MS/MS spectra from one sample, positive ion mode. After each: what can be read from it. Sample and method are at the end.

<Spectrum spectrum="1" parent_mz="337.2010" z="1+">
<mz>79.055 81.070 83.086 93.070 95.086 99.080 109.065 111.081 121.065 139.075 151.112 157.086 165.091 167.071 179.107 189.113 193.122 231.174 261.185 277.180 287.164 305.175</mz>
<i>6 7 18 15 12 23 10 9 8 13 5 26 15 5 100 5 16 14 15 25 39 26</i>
<label>"C6H7+" "C6H9+" "C6H11+" "C7H9+" "C7H11+" "C6H11O+" "C7H9O+" "C7H11O+" "C8H9O+" "C8H11O2+" "C10H15O+" "C8H13O3+" "C10H13O2+" "C9H11O3+" "C11H15O2+" "C9H17O4+" "C12H17O2+" "C16H23O+" "C17H25O2+" "C17H25O3+" "C18H23O3+" "C18H25O4+"</label>
</Spectrum>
Likely formula C19H28O5 ([M+H]+, ion C19H29O5+). (p = 0.85). It comes off at 626 s.

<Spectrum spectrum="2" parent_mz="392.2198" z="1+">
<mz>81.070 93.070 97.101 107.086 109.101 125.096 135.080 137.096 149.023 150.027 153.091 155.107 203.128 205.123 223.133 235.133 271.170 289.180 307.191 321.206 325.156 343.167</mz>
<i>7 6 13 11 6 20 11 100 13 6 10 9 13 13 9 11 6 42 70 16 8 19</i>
<label>"C6H9+" "C7H9+" "C7H13+" "C8H11+" "C8H13+" "C8H13O+" "C9H11O+" "C9H13O+" "C8H5O3+" "" "C9H13O2+" "C9H15O2+" "C10H19O4+" "C13H17O2+" "" "" "" "" "" "" "C18H26ClO3+" "C18H28ClO4+"</label>
</Spectrum>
Best ion formula, uncertain: C19H35ClNO5+. (p = 0.61). It comes off at 610 s.

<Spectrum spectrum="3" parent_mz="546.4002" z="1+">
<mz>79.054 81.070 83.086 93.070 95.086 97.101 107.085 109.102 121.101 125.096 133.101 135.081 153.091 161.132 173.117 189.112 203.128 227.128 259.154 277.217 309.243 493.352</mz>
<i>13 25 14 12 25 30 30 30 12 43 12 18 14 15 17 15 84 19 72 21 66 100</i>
<label>"C6H7+" "C6H9+" "C6H11+" "C7H9+" "C7H11+" "C7H13+" "C8H11+" "C8H13+" "" "C8H13O+" "C10H13+" "C9H11O+" "C9H13O2+" "C12H17+" "C9H17O3+" "C9H17O4+" "C10H19O4+" "C12H19O4+" "C13H23O5+" "C18H29O2+" "C19H33O3+" "C29H49O6+"</label>
</Spectrum>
Best ion formula, uncertain: C29H56NO8+. It comes off at 631 s.

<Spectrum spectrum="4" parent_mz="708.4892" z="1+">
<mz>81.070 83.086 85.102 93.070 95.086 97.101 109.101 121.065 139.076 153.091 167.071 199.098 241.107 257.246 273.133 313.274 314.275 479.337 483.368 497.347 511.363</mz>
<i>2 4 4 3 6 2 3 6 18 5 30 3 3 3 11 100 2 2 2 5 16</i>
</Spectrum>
By mass alone: 167.071 C9H11O3+, 139.076 C8H11O2+, 121.065 C8H9O+, 95.086 C7H11+. It comes off at 637 s.

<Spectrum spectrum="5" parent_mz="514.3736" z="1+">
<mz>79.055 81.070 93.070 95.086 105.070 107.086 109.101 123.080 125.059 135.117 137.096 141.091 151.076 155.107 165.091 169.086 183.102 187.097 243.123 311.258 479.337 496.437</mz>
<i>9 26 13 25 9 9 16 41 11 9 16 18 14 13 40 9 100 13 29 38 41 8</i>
<label>"C6H7+" "C6H9+" "C7H9+" "C7H11+" "C8H9+" "C8H11+" "C8H13+" "C8H11O+" "C7H9O2+" "C10H15+" "C9H13O+" "C8H13O2+" "C9H11O2+" "C9H15O2+" "C10H13O2+" "C9H13O3+" "C10H15O3+" "C9H15O4+" "C12H19O5+" "C19H35O3+" "C28H47O6+" ""</label>
</Spectrum>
Best ion formula, uncertain: C28H52NO7+. It comes off at 659 s.

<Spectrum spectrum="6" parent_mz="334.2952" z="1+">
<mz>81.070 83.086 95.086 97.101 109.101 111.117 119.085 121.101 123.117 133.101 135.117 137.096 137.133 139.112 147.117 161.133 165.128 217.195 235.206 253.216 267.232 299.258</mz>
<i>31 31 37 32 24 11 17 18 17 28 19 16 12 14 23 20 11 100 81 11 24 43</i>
<label>"C6H9+" "C6H11+" "C7H11+" "C7H13+" "C8H13+" "C8H15+" "C9H11+" "" "C9H15+" "C10H13+" "C10H15+" "C9H13O+" "C10H17+" "C9H15O+" "C11H15+" "C12H17+" "C11H17O+" "C16H25+" "C16H27O+" "C16H29O2+" "C17H31O2+" "C18H35O3+"</label>
</Spectrum>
[M+NH4]+ of C18H36O4; a weak lead is methyl 10-hydroxy-9-methoxyhexadecanoate, CCCCCCC(O)C(CCCCCCCC(=O)OC)OC or something close to it. (p = 0.51). It comes off at 623 s.
Ranked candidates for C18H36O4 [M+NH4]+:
  methyl 10-hydroxy-9-methoxyhexadecanoate, CCCCCCC(O)C(CCCCCCCC(=O)OC)OC 0.27
  other 0.73

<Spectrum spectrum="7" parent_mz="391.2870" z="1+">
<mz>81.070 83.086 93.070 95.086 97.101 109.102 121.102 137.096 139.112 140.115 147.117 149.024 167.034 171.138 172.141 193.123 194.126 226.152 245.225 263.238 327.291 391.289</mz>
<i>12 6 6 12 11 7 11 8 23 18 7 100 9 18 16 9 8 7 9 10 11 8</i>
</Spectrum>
Tentative formulas, best first: C21H43O4S+, score 0.10. By mass alone: 171.138 C10H19O2+, 147.117 C11H15+, 139.112 C9H15O+, 137.096 C9H13O+, 109.102 C8H13+, 97.101 C7H13+, 95.086 C7H11+, 93.070 C7H9+, 83.086 C6H11+, 81.070 C6H9+. It comes off at 634 s.

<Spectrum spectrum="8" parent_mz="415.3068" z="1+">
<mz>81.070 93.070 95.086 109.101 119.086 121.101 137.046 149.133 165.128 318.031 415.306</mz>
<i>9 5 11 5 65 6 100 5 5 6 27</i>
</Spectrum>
Tentative formulas, best first: C24H39N4O2+, score 0.77. The first would be C24H38N4O2 as [M+H]+. Under C24H39N4O2+: assigned ions: 165.128 C11H17O+, 149.133 C11H17+, 137.046 C5H5N4O+, 119.086 C9H11+, 109.101 C8H13+, 95.086 C7H11+, 93.070 C7H9+, 81.070 C6H9+. It comes off at 624 s.

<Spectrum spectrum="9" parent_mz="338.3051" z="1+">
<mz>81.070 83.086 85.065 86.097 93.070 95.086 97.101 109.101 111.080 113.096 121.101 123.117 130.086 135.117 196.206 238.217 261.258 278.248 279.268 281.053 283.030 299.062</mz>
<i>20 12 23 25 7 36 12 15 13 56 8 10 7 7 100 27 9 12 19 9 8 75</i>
<label>"C6H9+" "C6H11+" "C5H9O+" "C5H12N+" "C7H9+" "C7H11+" "C7H13+" "C8H13+" "C7H11O+" "C7H13O+" "" "C9H15+" "C6H12NO2+" "C10H15+" "C13H26N+" "C15H28NO+" "C19H33+" "C18H32NO+" "C19H35O+" "" "" ""</label>
</Spectrum>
Best ion formula, uncertain: C21H40NO2+. (p = 0.86). It comes off at 643 s.

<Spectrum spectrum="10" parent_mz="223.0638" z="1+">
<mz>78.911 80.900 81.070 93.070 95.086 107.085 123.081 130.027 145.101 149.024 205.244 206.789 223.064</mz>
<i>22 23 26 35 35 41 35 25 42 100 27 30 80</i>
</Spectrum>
By mass alone: 107.085 C8H11+, 95.086 C7H11+, 93.070 C7H9+, 81.070 C6H9+. It comes off at 610 s.

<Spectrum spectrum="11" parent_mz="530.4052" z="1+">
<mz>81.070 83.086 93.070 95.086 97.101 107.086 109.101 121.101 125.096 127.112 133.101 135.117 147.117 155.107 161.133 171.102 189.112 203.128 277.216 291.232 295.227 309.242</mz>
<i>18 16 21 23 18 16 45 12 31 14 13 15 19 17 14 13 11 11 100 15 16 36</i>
<label>"C6H9+" "C6H11+" "C7H9+" "C7H11+" "C7H13+" "C8H11+" "C8H13+" "" "C8H13O+" "C8H15O+" "C10H13+" "C10H15+" "C11H15+" "C9H15O2+" "C12H17+" "C9H15O3+" "C9H17O4+" "C10H19O4+" "C18H29O2+" "C19H31O2+" "C18H31O3+" "C19H33O3+"</label>
</Spectrum>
Likely formula C29H52O7 ([M+NH4]+, ion C29H56NO7+). (p = 0.86). It comes off at 657 s.

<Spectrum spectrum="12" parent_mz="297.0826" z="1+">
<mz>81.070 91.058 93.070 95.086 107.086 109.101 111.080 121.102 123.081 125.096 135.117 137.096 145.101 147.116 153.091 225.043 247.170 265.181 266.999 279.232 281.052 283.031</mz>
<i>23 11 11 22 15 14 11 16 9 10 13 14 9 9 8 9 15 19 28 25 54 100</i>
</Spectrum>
Likely metal adduct ion. (p = 0.60). It comes off at 609 s.

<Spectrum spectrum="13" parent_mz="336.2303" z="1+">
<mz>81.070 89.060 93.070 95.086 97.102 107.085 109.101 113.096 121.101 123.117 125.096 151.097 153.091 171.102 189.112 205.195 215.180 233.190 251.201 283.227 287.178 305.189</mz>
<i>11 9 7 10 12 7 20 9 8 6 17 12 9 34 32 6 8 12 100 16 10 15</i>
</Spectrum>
Losses from the precursor: CH5N to 305.189. By mass alone: 171.102 C9H15O3+, 125.096 C8H13O+, 123.117 C9H15+, 113.096 C7H13O+, 109.101 C8H13+, 107.085 C8H11+, 97.102 C7H13+, 95.086 C7H11+, 93.070 C7H9+, 89.060 C4H9O2+, 81.070 C6H9+. It comes off at 642 s.

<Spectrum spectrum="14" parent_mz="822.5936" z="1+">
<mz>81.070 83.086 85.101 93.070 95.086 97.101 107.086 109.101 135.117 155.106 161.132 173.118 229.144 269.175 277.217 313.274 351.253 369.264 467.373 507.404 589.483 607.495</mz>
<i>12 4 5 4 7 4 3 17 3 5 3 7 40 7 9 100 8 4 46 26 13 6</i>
<label>"C6H9+" "C6H11+" "C6H13+" "" "C7H11+" "C7H13+" "" "C8H13+" "" "C9H15O2+" "" "C9H17O3+" "C12H21O4+" "C15H25O4+" "C18H29O2+" "C19H37O3+" "C21H35O4+" "C21H37O5+" "C28H51O5+" "" "" ""</label>
</Spectrum>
Likely formula C43H80O13 ([M+NH4]+, ion C43H84NO13+). (p = 0.77). It comes off at 658 s.

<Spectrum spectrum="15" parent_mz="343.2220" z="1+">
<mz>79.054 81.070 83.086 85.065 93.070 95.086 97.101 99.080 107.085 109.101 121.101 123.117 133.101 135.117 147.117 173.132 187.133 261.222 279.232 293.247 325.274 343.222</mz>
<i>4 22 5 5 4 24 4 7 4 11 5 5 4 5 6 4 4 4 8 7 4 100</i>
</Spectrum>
Tentative formulas, best first: C17H31N2O5+, score 0.13. By mass alone: 173.132 C13H17+, 147.117 C11H15+, 135.117 C10H15+, 133.101 C10H13+, 123.117 C9H15+, 109.101 C8H13+, 107.085 C8H11+, 99.080 C6H11O+, 97.101 C7H13+, 95.086 C7H11+, 93.070 C7H9+, 85.065 C5H9O+, 83.086 C6H11+, 81.070 C6H9+, 79.054 C6H7+. It comes off at 642 s.

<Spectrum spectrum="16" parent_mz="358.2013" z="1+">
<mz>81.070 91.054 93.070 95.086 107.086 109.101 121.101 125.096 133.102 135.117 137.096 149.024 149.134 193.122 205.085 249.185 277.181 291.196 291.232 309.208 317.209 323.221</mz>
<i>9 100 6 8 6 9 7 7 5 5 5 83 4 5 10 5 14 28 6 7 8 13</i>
<label>"C6H9+" "C7H7+" "C7H9+" "C7H11+" "C8H11+" "C8H13+" "" "C8H13O+" "C10H13+" "C10H15+" "C9H13O+" "C8H5O3+" "" "C12H17O2+" "" "C16H25O2+" "C17H25O3+" "C18H27O3+" "" "" "" ""</label>
</Spectrum>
[M+NH4]+ of C21H24O4; a weak lead is 1-O-butyl 2-O-(1-phenylpropyl) benzene-1,2-dicarboxylate, CCCCOC(=O)c1ccccc1C(=O)OC(CC)c1ccccc1 or something close to it. Class: Benzene and substituted derivatives. (p = 0.51). It comes off at 610 s.
Ranked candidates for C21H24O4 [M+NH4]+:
  1-O-butyl 2-O-(1-phenylpropyl) benzene-1,2-dicarboxylate, CCCCOC(=O)c1ccccc1C(=O)OC(CC)c1ccccc1 0.28
  1-O-butyl 2-O-(3-phenylpropyl) benzene-1,2-dicarboxylate, CCCCOC(=O)c1ccccc1C(=O)OCCCc1ccccc1 0.04
  other 0.68

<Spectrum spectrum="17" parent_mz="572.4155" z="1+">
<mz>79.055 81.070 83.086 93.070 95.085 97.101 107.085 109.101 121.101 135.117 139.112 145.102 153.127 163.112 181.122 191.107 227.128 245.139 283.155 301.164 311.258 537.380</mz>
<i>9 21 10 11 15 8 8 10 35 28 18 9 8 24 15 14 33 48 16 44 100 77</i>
<label>"C6H7+" "C6H9+" "C6H11+" "C7H9+" "C7H11+" "C7H13+" "C8H11+" "C8H13+" "" "C10H15+" "C9H15O+" "C11H13+" "C10H17O+" "C11H15O+" "C11H17O2+" "C12H15O2+" "C12H19O4+" "C12H21O5+" "C15H23O5+" "C15H25O6+" "C19H35O3+" "C31H53O7+"</label>
</Spectrum>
Best ion formula, uncertain: C31H58NO8+. It comes off at 660 s.

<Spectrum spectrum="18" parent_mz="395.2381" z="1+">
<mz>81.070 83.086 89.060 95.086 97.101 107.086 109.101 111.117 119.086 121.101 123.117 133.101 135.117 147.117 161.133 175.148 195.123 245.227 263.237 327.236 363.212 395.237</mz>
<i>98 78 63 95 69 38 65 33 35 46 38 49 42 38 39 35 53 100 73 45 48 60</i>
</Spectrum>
Tentative formulas, best first: C19H40O4PS+, score 0.19. Losses from the precursor: CH4O to 363.212. By mass alone: 161.133 C12H17+, 147.117 C11H15+, 135.117 C10H15+, 133.101 C10H13+, 123.117 C9H15+, 119.086 C9H11+, 111.117 C8H15+, 109.101 C8H13+, 107.086 C8H11+, 97.101 C7H13+, 95.086 C7H11+, 89.060 C4H9O2+, 83.086 C6H11+, 81.070 C6H9+. It comes off at 651 s.

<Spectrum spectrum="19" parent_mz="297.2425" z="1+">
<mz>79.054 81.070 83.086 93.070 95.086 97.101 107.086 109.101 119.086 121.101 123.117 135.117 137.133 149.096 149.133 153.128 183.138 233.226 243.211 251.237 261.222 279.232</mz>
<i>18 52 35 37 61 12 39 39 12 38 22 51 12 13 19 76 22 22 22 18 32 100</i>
<label>"C6H7+" "C6H9+" "C6H11+" "C7H9+" "C7H11+" "C7H13+" "C8H11+" "C8H13+" "C9H11+" "" "C9H15+" "C10H15+" "C10H17+" "C10H13O+" "C11H17+" "C10H17O+" "C11H19O2+" "C17H29+" "C18H27+" "C17H31O+" "C18H29O+" "C18H31O2+"</label>
</Spectrum>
Probably FA 18:2;O, C18H32O3, as [M+H]+. (p = 0.86). It comes off at 620 s.

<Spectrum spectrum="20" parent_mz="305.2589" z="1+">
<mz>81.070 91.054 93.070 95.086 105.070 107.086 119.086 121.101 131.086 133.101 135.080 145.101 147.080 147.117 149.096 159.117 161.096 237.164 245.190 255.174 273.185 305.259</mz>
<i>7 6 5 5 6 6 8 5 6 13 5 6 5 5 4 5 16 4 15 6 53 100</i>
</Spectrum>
By mass alone: 159.117 C12H15+, 149.096 C10H13O+, 147.117 C11H15+, 145.101 C11H13+, 135.080 C9H11O+, 133.101 C10H13+, 131.086 C10H11+, 119.086 C9H11+, 107.086 C8H11+, 105.070 C8H9+, 95.086 C7H11+, 93.070 C7H9+, 91.054 C7H7+, 81.070 C6H9+. It comes off at 617 s.

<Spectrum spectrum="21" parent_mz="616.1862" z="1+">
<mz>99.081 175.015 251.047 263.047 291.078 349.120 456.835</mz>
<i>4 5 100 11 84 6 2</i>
<label>"" "C6H8O4P+" "C12H12O4P+" "C13H12O4P+" "C15H16O4P+" "C18H22O5P+" ""</label>
</Spectrum>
[M+NH4]+ of C30H32O9P2; a weak lead is CC(COP(=O)(Oc1ccccc1)Oc1ccccc1)OC(C)COP(=O)(Oc1ccccc1)Oc1ccccc1 or something close to it. Class: Organic phosphoric acids and derivatives. (p = 0.51). It comes off at 616 s.
Ranked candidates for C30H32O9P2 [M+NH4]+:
  CC(COP(=O)(Oc1ccccc1)Oc1ccccc1)OC(C)COP(=O)(Oc1ccccc1)Oc1ccccc1 0.11
  O=P(OCCCOCCCOP(=O)(Oc1ccccc1)Oc1ccccc1)(Oc1ccccc1)Oc1ccccc1 (in silico) 0.08
  CC(COCC(C)OP(=O)(Oc1ccccc1)Oc1ccccc1)OP(=O)(Oc1ccccc1)Oc1ccccc1 (in silico) 0.07
  other 0.74

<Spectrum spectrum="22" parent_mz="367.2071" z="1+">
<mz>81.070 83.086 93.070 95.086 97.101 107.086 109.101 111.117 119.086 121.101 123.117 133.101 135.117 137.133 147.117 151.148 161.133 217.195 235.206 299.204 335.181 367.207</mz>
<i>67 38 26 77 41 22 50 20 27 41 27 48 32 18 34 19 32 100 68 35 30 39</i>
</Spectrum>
Losses from the precursor: CH4O to 335.181. By mass alone: 161.133 C12H17+, 151.148 C11H19+, 147.117 C11H15+, 137.133 C10H17+, 135.117 C10H15+, 133.101 C10H13+, 123.117 C9H15+, 119.086 C9H11+, 111.117 C8H15+, 109.101 C8H13+, 107.086 C8H11+, 97.101 C7H13+, 95.086 C7H11+, 93.070 C7H9+, 83.086 C6H11+, 81.070 C6H9+. It comes off at 618 s.

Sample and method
Acquired on: Q Exactive
Preparation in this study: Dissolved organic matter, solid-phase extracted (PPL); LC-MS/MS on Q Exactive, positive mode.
Sample metadata: material: dissolved organic matter; method: Q Exactive, positive mode, MS2
Dataset: DOM Interlab-LCMS Lab1
